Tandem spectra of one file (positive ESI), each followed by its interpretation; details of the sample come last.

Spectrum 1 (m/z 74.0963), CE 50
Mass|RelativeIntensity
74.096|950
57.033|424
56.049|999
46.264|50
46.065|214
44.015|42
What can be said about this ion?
Ion C4H12N+, likely [M+H]+ of C4H11N; structure open. The spectrum may be mixed. Eluted at 19.0 min.

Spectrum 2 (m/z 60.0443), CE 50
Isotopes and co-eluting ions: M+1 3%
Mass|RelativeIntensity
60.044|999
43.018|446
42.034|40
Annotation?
Composition C2H6NO+; not identified further. May be an in-source fragment. Eluted at 19.0 min.
Peak formulas, by exact mass: 60.044 precursor; 43.018 C2H3O+; 42.034 C2H4N+

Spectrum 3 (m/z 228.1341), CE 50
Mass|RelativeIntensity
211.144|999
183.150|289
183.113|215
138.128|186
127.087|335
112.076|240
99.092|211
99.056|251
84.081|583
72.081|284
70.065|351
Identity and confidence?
Composition C10H18N3O3+; not identified further. Another ion of the same compound would help confirm this. The spectrum may be mixed. Eluted at 19.0 min.
Peak formulas, by exact mass: 183.113 C9H15N2O2+; 138.128 C9H16N+; 127.087 C6H11N2O+; 112.076 C6H10NO+; 99.092 C5H11N2+; 99.056 C4H7N2O+; 84.081 C5H10N+; 72.081 C4H10N+; 70.065 C4H8N+

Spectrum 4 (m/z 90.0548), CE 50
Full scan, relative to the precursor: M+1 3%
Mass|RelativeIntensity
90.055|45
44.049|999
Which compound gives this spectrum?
[M+H]+ of C3H7NO2; best candidate, uncertain: Alanine, CC(N)C(=O)O. Class: Carboxylic acids and derivatives. Eluted at 19.0 min.
Peak formulas, by exact mass: 90.055 precursor; 44.049 C2H6N+
Chance of each structure for C3H7NO2 [M+H]+: Alanine, CC(N)C(=O)O, p=51%; Sarcosine, CNCC(=O)O, p=13%; not listed, p=36%

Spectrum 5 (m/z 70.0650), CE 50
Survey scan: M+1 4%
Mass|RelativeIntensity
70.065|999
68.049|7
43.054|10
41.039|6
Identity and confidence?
Composition C4H8N+; not identified further. Eluted at 19.0 min.
Peak formulas, by exact mass: 70.065 precursor; 43.054 C3H7+; 41.039 C3H5+

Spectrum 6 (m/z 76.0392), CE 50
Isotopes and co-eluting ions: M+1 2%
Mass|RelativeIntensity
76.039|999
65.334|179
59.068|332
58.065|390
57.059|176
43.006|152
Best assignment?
Best ion formula, uncertain: C2H6NO2+. Eluted at 19.0 min.

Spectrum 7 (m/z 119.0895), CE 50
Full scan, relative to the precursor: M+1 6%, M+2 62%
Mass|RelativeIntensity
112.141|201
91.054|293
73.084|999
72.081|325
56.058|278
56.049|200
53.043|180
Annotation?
Mass differences fit CH2O2 to 73.084. No formula scored well. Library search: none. Eluted at 19.0 min.

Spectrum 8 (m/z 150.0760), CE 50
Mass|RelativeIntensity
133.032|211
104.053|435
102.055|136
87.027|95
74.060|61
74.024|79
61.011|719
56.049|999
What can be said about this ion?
Ion C5H12NO4+, likely [M+H]+ of C5H11NO4; structure open. Some main peaks are unassigned, so the spectrum may be mixed. The spectrum may be mixed. Eluted at 19.0 min.

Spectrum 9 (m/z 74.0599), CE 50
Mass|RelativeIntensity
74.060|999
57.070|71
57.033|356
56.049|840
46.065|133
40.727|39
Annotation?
Ion C3H8NO+, likely [M+H]+ of C3H7NO; structure open. Eluted at 19.0 min.
Peak formulas, by exact mass: 74.060 precursor; 57.033 C3H5O+; 56.049 C3H6N+; 46.065 C2H8N+
Chance of each structure for C3H7NO [M+H]+: Aminoacetone, CC(=O)CN, p=39%; Propanamide, CCC(N)=O, p=9%; 2-aminoprop-2-en-1-ol, C=C(N)CO, p=3%; not listed, p=49%

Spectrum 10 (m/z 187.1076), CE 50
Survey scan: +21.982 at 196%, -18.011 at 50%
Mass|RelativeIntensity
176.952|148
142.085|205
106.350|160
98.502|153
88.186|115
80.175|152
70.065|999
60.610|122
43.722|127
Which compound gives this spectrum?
Ion C8H15N2O3+, likely [M+H]+ of C8H14N2O3; structure open. Class: Carboxylic acids and derivatives. Eluted at 19.0 min.
Peak formulas, by exact mass: 142.085 C7H12NO2+; 70.065 C4H8N+
Chance of each structure for C8H14N2O3 [M+H]+: Alanyl-proline, CC(N)C(=O)N1CCCC1C(=O)O, p=32%; Methyl prolylglycinate, COC(=O)CNC(=O)C1CCCN1, p=3%; not listed, p=65%

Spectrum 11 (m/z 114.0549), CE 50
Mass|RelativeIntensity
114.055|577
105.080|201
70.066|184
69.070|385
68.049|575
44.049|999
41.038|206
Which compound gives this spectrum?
Ion C5H8NO2+, likely [M+H]+ of C5H7NO2; structure open. The spectrum may be mixed. Eluted at 19.0 min.
Peak formulas, by exact mass: 114.055 precursor; 70.066 C4H8N+; 68.049 C4H6N+; 44.049 C2H6N+; 41.038 C3H5+
Chance of each structure: 1-Pyrroline-5-carboxylic acid, O=C(O)C1CCC=N1 as [M+H]+, p=11%; Acetic acid, 2-(prop-2-ynylamino)-, C#CCNCC(=O)O as [M+H]+, p=6%; Propargylglycine, C#CCC(N)C(=O)O as [M+H]+, p=6%; 4-hydroxyproline, O=C(O)C1CC(O)CN1 as [M+H-H2O]+, p=3%; not listed, p=74%

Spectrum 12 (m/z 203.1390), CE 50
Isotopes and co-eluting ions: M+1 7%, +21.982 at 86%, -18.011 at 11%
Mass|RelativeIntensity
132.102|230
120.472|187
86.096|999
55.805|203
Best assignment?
Ion C9H19N2O3+, likely [M+H]+ of C9H18N2O3; structure open. Class: Carboxylic acids and derivatives. Eluted at 19.0 min.
Peak formulas, by exact mass: 132.102 C6H14NO2+; 86.096 C5H12N+
Chance of each structure for C9H18N2O3 [M+H]+: Ala-Leu, CC(C)CC(NC(=O)C(C)N)C(=O)O, p=39%; Ala-Ile, CCC(C)C(NC(=O)C(C)N)C(=O)O, p=10%; not listed, p=51%

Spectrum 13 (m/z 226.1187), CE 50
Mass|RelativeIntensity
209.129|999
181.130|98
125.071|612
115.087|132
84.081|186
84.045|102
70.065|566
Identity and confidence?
Composition C10H16N3O3+; not identified further. Another ion of the same compound would help confirm this. The spectrum may be mixed. Eluted at 19.0 min.
Peak formulas, by exact mass: 125.071 C6H9N2O+; 115.087 C5H11N2O+; 84.081 C5H10N+; 84.045 C4H6NO+; 70.065 C4H8N+

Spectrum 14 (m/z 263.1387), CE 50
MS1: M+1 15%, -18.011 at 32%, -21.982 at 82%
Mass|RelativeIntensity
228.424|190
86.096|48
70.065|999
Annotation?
Ion C14H19N2O3+, likely [M+H]+ of C14H18N2O3; structure open. Eluted at 19.0 min.
Peak formulas, by exact mass: 86.096 C5H12N+; 70.065 C4H8N+
Chance of each structure for C14H18N2O3 [M+H]+: Prolylyphenylalanine, O=C(O)C(Cc1ccccc1)NC(=O)C1CCCN1, p=27%; not listed, p=73%

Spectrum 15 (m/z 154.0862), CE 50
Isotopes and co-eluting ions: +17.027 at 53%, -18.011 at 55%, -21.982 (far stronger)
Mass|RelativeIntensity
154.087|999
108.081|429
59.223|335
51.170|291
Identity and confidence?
Composition C8H12NO2+; not identified further. This scan alone may not settle the call. Eluted at 19.0 min.

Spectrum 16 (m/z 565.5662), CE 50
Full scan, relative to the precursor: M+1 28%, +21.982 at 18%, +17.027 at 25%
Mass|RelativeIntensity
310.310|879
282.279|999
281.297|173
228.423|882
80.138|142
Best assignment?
Ion C36H73N2O2+, likely [M+H]+ of C36H72N2O2; structure open. Eluted at 19.0 min.
Peak formulas, by exact mass: 310.310 C20H40NO+; 282.279 C18H36NO+
Chance of each structure for C36H72N2O2 [M+H]+: N-[2-(hexadecanoylamino)ethyl]octadecanamide, CCCCCCCCCCCCCCCCCC(=O)NCCNC(=O)CCCCCCCCCCCCCCC, p=55%; not listed, p=45%

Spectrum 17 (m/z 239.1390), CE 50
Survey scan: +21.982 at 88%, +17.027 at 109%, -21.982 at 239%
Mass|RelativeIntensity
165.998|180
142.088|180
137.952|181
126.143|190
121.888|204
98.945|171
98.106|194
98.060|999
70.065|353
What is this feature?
Best ion formula, uncertain: C12H19N2O3+. Eluted at 19.0 min.
Peak formulas, by exact mass: 98.060 C5H8NO+; 70.065 C4H8N+

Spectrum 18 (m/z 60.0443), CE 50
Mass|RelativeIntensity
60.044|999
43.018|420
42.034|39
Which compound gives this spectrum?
Composition C2H6NO+; not identified further. May be an in-source fragment. Eluted at 19.0 min.
Peak formulas, by exact mass: 60.044 precursor; 43.018 C2H3O+; 42.034 C2H4N+

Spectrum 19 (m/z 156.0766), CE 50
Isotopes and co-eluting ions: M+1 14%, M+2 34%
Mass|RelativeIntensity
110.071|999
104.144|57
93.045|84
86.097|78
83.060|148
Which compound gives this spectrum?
Likely histidine, NC(Cc1c[nH]cn1)C(=O)O (C6H9N3O2, [M+H]+). Class: Carboxylic acids and derivatives. Eluted at 19.0 min.
Peak formulas, by exact mass: 110.071 C5H8N3+ histidine immonium; 93.045 C5H5N2+; 83.060 C4H7N2+
Chance of each structure for C6H9N3O2 [M+H]+: histidine, NC(Cc1c[nH]cn1)C(=O)O, p=71%; [2-amino-2-(1H-imidazol-5-yl)ethyl] formate, NC(COC=O)c1cnc[nH]1, p=5%; not listed, p=24%

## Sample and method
Species: Escherichia coli
MS platform: Thermo Orbitrap Exploris 240
Sample metadata: strain: clinical isolate; material: culture supernatant; time: 2 h; dose: 4x MIC
Data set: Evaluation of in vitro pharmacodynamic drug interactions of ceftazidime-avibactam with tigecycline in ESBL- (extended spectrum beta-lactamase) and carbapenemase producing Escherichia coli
